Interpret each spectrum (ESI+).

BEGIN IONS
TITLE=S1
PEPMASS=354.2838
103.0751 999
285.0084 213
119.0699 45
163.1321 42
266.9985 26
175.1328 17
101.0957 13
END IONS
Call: Ion formula probably C17H40NO6+. Likely class: Organooxygen compounds. Confidence 0.68. Observed at 1107 s.
Assigned peaks: 103.0751 C5H11O2+; 119.0699 C5H11O3+; 163.1321 C8H19O3+
Ranked candidates for C17H36O6 [M+NH4]+: CCCCOCCOCCOCOCCOCCOCCCC 31%; not listed 69%

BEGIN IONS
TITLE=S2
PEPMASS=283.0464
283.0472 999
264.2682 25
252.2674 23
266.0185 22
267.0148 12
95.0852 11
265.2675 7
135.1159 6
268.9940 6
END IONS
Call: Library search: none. Formula: undetermined. Fragments with one fitting formula: 95.0852 C7H11+. Observed at 1088 s.

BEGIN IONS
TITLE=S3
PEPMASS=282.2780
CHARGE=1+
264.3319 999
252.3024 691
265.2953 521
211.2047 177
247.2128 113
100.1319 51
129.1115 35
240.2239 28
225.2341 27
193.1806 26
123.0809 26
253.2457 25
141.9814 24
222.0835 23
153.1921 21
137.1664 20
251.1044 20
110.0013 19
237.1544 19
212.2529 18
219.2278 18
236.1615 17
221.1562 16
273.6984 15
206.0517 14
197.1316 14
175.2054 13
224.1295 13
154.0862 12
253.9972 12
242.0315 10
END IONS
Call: Ion formula probably C18H36NO+. Some main peaks are unassigned, so the spectrum may be mixed. Observed at 1029 s.

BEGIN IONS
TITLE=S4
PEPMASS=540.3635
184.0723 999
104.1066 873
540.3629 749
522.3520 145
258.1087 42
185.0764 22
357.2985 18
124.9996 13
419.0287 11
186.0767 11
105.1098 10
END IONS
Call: C26H55NO8P+; most likely C26H54NO8P as [M+H]+. No structure assigned. Confidence 0.90. Observed at 1030 s.
Assigned peaks: 104.1066 C5H14NO+; 184.0723 C5H15NO4P+; 258.1087 C8H21NO6P+; 522.3520 C26H53NO7P+ (loss of H2O); 540.3629 precursor

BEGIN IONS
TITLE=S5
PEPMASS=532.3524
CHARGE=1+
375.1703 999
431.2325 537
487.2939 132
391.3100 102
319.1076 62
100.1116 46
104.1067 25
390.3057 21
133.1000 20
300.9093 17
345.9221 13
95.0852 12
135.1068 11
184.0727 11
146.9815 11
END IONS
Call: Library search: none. Candidate ion formulas, none certain: C31H51NO4P+, score 0.90. Top candidate: [M+H]+ of C31H50NO4P. Assuming C31H51NO4P+: fragment formulas: 487.2939 C29H44O4P+, 431.2325 C25H36O4P+, 375.1703 C21H28O4P+, 319.1076 C17H20O4P+, 100.1116 C6H14N+. Losses from the precursor: C2H7N to 487.2939. Observed at 1022 s.

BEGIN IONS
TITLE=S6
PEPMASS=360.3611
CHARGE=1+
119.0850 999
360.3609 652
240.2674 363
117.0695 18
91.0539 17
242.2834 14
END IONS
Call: Tentatively (4-ethylphenyl)methyl-dimethyl-tetradecylazanium, CCCCCCCCCCCCCC[N+](C)(C)Cc1ccc(CC)cc1 or a related isomer (C25H46N, [M]+). Likely class: Benzene and substituted derivatives. Confidence 0.52. Observed at 1082 s.
Assigned peaks: 119.0850 C9H11+; 240.2674 C16H34N+; 360.3609 precursor
Ranked candidates for C25H46N [M]+: (4-ethylphenyl)methyl-dimethyl-tetradecylazanium, CCCCCCCCCCCCCC[N+](C)(C)Cc1ccc(CC)cc1 37%; not listed 63%

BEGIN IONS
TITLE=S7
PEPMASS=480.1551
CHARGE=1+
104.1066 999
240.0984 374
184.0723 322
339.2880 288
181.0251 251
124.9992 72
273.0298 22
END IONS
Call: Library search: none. Candidate ion formulas, none certain: C26H27NO6P+, score 0.10. Fragments with one fitting formula: 104.1066 C5H14NO+. Commonly read as 104.1066 (choline), though other structures fit. Observed at 1101 s.

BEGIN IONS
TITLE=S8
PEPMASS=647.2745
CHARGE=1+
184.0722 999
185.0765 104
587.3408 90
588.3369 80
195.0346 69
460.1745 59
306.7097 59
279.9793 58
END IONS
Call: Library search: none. Candidate ion formulas, none certain: C27H43N4O14+, score 0.15. Observed at 1143 s.

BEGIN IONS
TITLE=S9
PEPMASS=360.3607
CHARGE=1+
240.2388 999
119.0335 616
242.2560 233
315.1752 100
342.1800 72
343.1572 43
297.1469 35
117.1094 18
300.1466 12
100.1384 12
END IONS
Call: Ion formula C25H46N+; adduct and structure open. This scan alone may not settle the call. Some main peaks are unassigned, so the spectrum may be mixed. Observed at 1159 s.

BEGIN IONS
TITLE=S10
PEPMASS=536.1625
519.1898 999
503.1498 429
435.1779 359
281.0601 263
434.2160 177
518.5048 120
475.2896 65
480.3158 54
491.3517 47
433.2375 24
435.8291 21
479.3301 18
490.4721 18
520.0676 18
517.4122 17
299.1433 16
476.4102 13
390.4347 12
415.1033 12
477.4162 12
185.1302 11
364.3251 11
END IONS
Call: Likely siloxane background ion. This scan alone may not settle the call. Confidence 0.93. Observed at 1045 s.

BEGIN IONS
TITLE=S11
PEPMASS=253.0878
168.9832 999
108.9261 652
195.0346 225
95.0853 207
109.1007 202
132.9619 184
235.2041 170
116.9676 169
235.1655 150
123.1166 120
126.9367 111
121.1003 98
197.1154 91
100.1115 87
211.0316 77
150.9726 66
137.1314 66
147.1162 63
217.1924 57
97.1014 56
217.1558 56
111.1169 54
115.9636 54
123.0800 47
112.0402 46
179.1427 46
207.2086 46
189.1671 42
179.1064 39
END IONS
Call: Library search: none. Formula: undetermined. Fragments with one fitting formula: 147.1162 C11H15+, 123.1166 C9H15+, 121.1003 C9H13+, 111.1169 C8H15+, 109.1007 C8H13+, 97.1014 C7H13+, 95.0853 C7H11+. Observed at 1038 s.

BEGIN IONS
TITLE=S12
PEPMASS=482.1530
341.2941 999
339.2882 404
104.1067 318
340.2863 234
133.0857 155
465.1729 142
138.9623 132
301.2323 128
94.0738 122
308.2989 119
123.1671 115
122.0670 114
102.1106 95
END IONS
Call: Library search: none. Formula: undetermined. Fragments with one fitting formula: 133.0857 C6H13O3+, 104.1067 C5H14NO+. Commonly read as 133.0857 (polyethylene glycol unit), 104.1067 (choline), though other structures fit. Observed at 1064 s.

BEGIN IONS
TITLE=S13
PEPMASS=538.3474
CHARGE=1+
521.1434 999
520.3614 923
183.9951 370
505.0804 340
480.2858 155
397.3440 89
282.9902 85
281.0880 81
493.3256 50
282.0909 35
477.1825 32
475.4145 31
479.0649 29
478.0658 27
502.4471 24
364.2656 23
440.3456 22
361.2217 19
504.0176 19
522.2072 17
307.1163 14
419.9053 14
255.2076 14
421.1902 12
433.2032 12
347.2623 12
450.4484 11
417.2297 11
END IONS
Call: Ion formula C26H53NO8P+; adduct and structure open. This scan alone may not settle the call. Some main peaks are unassigned, so the spectrum may be mixed. Observed at 1028 s.

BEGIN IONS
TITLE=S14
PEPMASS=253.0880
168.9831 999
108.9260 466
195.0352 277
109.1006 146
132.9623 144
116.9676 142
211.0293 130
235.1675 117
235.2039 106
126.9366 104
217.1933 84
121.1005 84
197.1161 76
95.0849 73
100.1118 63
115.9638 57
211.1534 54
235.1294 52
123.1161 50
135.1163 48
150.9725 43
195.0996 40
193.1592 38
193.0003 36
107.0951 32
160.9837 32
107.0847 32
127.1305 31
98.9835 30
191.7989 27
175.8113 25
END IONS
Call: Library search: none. Formula: undetermined. Fragments with one fitting formula: 123.1161 C9H15+, 121.1005 C9H13+, 109.1006 C8H13+, 95.0849 C7H11+. Observed at 1103 s.

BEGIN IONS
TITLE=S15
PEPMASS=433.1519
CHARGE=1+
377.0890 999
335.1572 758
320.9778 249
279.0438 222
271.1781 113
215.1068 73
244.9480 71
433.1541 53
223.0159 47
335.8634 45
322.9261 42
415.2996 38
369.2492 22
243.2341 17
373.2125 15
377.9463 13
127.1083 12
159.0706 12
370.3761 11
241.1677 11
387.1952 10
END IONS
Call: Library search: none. Candidate ion formulas, none certain: C20H25N4O5S+, score 0.23. Losses from the precursor: C4H8 to 377.0890. Observed at 1043 s.

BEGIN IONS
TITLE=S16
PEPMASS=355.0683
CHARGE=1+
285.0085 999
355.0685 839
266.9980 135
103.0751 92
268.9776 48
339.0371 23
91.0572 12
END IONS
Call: Likely siloxane background ion. Confidence 0.95. Observed at 1065 s.

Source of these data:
Source: Mus musculus
Acquired on: LTQ Orbitrap Velos Pro
Preparation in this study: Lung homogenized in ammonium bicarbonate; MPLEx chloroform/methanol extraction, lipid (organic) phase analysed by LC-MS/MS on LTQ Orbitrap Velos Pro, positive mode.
Sample: method: lipidomics LC-MS/MS positive mode, LTQ Orbitrap Velos Pro; time: 2 days; material: lung
Dataset: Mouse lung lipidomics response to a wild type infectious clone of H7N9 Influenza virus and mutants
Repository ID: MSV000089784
